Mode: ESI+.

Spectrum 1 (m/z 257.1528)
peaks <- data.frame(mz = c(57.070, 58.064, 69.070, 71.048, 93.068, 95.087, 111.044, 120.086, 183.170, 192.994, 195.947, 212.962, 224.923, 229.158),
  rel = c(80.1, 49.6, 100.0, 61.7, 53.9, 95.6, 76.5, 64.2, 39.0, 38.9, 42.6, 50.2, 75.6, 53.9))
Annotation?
The ion is C15H22NaO2+. This ion alone may not settle the call. It comes off at 15.3 min.

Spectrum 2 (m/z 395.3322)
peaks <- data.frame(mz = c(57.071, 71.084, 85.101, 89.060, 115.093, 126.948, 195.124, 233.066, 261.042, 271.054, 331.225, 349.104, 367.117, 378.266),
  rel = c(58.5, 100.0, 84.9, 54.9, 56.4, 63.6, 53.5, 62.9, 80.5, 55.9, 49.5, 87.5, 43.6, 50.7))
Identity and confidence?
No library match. No formula scored well. It comes off at 15.3 min.

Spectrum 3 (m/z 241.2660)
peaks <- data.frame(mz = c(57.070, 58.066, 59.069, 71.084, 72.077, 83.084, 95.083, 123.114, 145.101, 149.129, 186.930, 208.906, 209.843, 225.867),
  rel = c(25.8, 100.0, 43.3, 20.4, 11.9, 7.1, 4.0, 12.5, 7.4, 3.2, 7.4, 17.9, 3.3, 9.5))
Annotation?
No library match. No formula scored well. It comes off at 15.3 min.

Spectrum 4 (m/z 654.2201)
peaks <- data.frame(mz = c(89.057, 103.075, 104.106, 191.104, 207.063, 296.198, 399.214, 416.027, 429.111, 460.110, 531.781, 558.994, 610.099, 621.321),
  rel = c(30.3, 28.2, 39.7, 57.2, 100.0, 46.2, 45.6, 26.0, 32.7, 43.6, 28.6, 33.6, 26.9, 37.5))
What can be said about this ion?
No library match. Formula candidates: C26H40NO18+, score 0.20. It comes off at 15.5 min.

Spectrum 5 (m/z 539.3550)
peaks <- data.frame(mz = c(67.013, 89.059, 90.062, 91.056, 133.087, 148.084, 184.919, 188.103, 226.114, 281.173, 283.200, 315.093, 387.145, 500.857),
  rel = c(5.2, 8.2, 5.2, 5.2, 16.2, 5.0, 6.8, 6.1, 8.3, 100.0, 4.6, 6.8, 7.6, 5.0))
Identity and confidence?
[2M+Na]+ of C14H26O4; probably Mono(2-ethylhexyl) adipate, CCCCC(CC)COC(=O)CCCCC(=O)O or a near isomer. This ion alone may not settle the call. It comes off at 15.6 min.
Peaks:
91.056: C7H7+

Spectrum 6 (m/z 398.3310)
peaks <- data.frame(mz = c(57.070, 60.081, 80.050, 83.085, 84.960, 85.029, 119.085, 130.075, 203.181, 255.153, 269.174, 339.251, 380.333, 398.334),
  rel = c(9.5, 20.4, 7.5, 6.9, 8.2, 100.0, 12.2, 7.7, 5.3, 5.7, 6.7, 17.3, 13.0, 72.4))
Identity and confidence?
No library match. No formula scored well. It comes off at 15.6 min.

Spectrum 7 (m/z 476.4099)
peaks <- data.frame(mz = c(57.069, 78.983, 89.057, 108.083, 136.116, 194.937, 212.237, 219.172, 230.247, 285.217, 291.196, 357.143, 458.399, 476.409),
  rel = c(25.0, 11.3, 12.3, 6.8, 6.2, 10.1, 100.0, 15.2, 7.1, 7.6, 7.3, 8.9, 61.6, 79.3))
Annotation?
Ion formula probably C30H54NO3+. It comes off at 15.9 min.
Peaks:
476.409: C30H54NO3+ precursor
458.399: C30H52NO2+
291.196: C18H27O3+
230.247: C14H32NO+
219.172: C15H23O+
212.237: C14H30N+
57.069: C4H9+

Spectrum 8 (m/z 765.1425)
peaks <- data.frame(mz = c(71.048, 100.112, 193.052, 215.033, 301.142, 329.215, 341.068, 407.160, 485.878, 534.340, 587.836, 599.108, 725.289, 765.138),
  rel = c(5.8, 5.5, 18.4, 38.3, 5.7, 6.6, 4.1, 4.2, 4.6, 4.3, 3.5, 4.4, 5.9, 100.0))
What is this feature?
Ion formula probably C38H30NaO16+. It comes off at 15.9 min.
Candidates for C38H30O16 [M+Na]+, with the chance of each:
O=C(O)c1ccc(C(=O)OCCOC(=O)c2ccc(C(=O)OCCOC(=O)c3ccc(C(=O)OCCOC(=O)c4ccc(C(=O)O)cc4)cc3)cc2)cc1 (0.32)
none of these (0.68)
Peaks:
765.138: C38H30NaO16+ precursor
71.048: C4H7O+

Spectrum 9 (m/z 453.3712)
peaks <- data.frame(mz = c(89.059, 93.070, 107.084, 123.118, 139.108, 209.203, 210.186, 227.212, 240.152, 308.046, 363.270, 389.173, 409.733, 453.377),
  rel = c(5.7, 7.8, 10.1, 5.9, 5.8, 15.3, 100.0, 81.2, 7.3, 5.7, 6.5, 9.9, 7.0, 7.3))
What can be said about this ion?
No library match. Formula candidates: C26H49N2O4+, score 0.31. It comes off at 15.9 min.

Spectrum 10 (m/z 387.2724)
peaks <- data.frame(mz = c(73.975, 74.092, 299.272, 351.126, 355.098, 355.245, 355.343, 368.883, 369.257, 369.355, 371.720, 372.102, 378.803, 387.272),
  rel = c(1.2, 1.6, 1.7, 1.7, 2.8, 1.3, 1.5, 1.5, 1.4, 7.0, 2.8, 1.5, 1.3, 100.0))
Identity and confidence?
Ion formula probably C19H40NaO6+. This ion alone may not settle the call. It comes off at 15.9 min.

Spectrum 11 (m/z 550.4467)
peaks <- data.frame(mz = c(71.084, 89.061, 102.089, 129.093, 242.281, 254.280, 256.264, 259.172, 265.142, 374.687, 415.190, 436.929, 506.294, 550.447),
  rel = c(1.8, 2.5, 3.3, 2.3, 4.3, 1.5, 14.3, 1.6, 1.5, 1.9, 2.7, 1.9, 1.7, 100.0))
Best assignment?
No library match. No formula scored well. It comes off at 16.0 min.

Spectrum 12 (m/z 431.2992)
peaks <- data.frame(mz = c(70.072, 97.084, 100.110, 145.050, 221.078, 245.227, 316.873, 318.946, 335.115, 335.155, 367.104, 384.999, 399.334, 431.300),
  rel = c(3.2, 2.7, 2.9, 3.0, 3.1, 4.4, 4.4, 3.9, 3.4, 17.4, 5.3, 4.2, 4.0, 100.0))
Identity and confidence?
Ion formula probably C21H44NaO7+. This ion alone may not settle the call. It comes off at 16.0 min.

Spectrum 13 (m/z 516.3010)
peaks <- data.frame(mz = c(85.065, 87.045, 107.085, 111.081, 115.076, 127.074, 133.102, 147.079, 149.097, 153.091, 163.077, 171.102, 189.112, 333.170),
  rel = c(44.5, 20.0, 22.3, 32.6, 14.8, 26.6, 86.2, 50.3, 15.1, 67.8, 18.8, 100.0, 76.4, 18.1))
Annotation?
Ion C29H42NO7+, likely [M+NH4]+ of C29H38O7; structure open. This scan alone may not settle the call. It comes off at 16.0 min.
Peaks:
333.170: C19H25O5+
189.112: C9H17O4+
171.102: C9H15O3+
163.077: C10H11O2+
153.091: C9H13O2+
149.097: C10H13O+
147.079: C10H11O+
133.102: C10H13+
127.074: C7H11O2+
115.076: C6H11O2+
111.081: C7H11O+
107.085: C8H11+
87.045: C4H7O2+
85.065: C5H9O+

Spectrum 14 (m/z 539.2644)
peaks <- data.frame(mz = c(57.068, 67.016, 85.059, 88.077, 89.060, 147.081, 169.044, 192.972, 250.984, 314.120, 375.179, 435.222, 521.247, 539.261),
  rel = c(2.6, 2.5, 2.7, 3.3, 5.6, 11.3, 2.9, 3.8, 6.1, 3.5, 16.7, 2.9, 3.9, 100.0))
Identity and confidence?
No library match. No formula scored well. It comes off at 16.1 min.

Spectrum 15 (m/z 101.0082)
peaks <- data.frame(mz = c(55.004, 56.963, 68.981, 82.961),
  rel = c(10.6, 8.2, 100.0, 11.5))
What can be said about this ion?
Likely inorganic or metal-containing ion. It comes off at 16.1 min.

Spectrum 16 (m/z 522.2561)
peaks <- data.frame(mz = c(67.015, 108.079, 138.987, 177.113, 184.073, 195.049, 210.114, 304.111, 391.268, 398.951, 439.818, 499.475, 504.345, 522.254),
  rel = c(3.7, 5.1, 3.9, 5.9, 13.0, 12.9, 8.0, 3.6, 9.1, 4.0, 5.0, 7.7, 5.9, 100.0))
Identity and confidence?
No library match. No formula scored well. It comes off at 16.1 min.

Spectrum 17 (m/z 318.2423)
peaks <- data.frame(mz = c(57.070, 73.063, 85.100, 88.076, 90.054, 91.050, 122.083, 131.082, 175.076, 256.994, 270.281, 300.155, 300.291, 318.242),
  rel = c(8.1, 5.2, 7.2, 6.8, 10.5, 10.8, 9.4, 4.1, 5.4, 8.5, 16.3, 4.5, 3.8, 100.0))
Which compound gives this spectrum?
Ion formula probably C20H32NO2+. It comes off at 16.1 min.

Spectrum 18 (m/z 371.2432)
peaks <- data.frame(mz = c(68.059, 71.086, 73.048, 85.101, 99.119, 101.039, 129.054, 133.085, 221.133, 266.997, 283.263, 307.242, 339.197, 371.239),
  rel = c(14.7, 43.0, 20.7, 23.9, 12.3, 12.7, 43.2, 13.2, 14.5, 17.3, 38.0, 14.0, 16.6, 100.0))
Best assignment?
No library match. No formula scored well. It comes off at 16.1 min.

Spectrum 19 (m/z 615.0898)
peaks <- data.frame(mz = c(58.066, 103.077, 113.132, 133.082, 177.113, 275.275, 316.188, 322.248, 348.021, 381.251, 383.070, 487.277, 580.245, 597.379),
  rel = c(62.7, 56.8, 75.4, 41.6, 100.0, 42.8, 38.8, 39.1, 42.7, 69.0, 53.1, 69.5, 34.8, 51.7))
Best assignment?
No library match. No formula scored well. It comes off at 16.1 min.

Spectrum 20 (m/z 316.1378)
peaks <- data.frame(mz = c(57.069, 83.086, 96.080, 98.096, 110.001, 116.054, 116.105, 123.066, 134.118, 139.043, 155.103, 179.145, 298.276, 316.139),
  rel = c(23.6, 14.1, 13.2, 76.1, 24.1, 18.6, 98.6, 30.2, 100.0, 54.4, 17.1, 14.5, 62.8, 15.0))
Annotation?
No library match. No formula scored well. It comes off at 16.2 min.

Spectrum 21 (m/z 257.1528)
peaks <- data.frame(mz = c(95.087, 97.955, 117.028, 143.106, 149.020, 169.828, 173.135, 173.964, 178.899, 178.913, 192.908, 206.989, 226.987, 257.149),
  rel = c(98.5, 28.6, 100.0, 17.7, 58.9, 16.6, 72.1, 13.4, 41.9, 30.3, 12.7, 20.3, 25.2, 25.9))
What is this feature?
Ion formula probably C15H22NaO2+. This scan alone may not settle the call. Much of the strong signal is not assigned to this ion. It comes off at 16.2 min.

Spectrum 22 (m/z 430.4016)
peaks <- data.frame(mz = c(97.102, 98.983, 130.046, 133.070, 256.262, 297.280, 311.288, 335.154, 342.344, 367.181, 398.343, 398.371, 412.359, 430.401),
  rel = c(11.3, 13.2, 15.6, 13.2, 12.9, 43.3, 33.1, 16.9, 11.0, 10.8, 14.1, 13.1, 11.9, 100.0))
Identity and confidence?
Ion formula probably C27H53NNaO+. This ion alone may not settle the call. It comes off at 16.3 min.

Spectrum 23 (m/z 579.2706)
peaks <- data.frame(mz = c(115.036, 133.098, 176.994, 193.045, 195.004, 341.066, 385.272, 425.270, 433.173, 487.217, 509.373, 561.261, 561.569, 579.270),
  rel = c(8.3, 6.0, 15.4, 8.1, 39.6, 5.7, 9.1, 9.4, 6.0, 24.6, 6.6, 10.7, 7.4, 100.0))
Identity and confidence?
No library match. No formula scored well. Precursor loses H2O to 561.261. It comes off at 16.3 min.

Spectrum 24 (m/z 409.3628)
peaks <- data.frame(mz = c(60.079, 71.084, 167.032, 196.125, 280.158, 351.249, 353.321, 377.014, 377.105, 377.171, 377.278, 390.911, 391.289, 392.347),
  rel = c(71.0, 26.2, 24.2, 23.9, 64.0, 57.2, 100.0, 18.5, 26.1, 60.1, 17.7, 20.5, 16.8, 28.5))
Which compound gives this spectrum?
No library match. No formula scored well. It comes off at 16.3 min.

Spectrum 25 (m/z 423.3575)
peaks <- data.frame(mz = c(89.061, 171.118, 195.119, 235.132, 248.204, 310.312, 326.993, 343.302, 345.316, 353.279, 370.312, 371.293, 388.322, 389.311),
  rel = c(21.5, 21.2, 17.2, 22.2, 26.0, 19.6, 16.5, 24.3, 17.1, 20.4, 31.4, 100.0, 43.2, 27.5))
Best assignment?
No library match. Formula candidates: C25H47N2O3+, score 0.66. The first would be C25H46N2O3 as [M+H]+. Under C25H47N2O3+: assigned ions: 389.311 C24H41N2O2+, 388.322 C25H42NO2+, 370.312 C25H40NO+, 353.279 C20H37N2O3+, 345.316 C24H41O+, 343.302 C24H39O+, 310.312 C20H40NO+, 171.118 C13H15+. Precursor loses H2O + NH3 to 388.322. It comes off at 16.3 min.

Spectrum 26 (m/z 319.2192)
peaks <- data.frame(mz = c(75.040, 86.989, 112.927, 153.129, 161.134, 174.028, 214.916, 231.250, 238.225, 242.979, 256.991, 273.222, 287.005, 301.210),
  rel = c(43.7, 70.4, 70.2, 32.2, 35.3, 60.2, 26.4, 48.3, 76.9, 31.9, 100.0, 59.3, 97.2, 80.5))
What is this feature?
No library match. No formula scored well. Precursor loses H2O to 301.210. It comes off at 16.3 min.

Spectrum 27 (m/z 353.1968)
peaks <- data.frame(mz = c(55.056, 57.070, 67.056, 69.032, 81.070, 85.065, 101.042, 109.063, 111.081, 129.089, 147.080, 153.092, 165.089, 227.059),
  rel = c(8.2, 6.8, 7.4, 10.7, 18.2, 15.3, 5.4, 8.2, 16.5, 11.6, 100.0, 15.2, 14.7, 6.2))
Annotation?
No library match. Formula candidates: C19H29O6+, score 0.52; C20H25N4O2+, score 0.28; C16H33O6S+, score 0.18. The first would be C19H28O6 as [M+H]+. Under C19H29O6+: fragments: 165.089 C10H13O2+, 153.092 C9H13O2+, 147.080 C10H11O+, 129.089 C7H13O2+, 111.081 C7H11O+, 109.063 C7H9O+, 85.065 C5H9O+, 81.070 C6H9+, 69.032 C4H5O+, 67.056 C5H7+, 57.070 C4H9+, 55.056 C4H7+. It comes off at 16.4 min.

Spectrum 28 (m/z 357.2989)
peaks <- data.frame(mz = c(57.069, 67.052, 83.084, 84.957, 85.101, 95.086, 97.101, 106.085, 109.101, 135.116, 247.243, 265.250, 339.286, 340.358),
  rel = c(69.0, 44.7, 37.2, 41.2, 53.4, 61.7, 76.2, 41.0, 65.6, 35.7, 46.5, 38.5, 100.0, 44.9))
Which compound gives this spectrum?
A weak lead: MG 18:1, C21H40O4, [M+H]+. It comes off at 16.4 min.
Peaks:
339.286: C21H39O3+
265.250: C18H33O+
247.243: C18H31+
135.116: C10H15+
109.101: C8H13+
97.101: C7H13+
95.086: C7H11+
85.101: C6H13+
83.084: C6H11+
67.052: C5H7+
57.069: C4H9+

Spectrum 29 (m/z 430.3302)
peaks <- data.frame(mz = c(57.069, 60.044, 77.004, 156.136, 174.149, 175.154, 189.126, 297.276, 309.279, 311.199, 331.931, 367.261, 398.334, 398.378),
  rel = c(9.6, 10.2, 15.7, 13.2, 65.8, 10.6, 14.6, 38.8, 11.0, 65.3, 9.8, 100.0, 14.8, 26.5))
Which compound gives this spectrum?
Ion formula probably C27H44NO3+. It comes off at 16.4 min.
Peaks:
367.261: C25H35O2+
309.279: C20H37O2+
297.276: C19H37O2+
189.126: C13H17O+
174.149: C9H20NO2+
156.136: C9H18NO+
60.044: C2H6NO+
57.069: C4H9+

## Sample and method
Sample origin: Mus musculus
MS platform: 6545 Q-TOF LC/MS
Preparation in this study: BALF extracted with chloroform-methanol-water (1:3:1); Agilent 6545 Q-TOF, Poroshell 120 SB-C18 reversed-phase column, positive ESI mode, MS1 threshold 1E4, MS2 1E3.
Run details: material: bronchoalveolar lavage fluid; extract: chloroform-methanol-water (1:3:1); latitude and longitude as deposited: 40.00 N, 83.02 W; treatment: ARDS, LPS; health: ARDS
Title: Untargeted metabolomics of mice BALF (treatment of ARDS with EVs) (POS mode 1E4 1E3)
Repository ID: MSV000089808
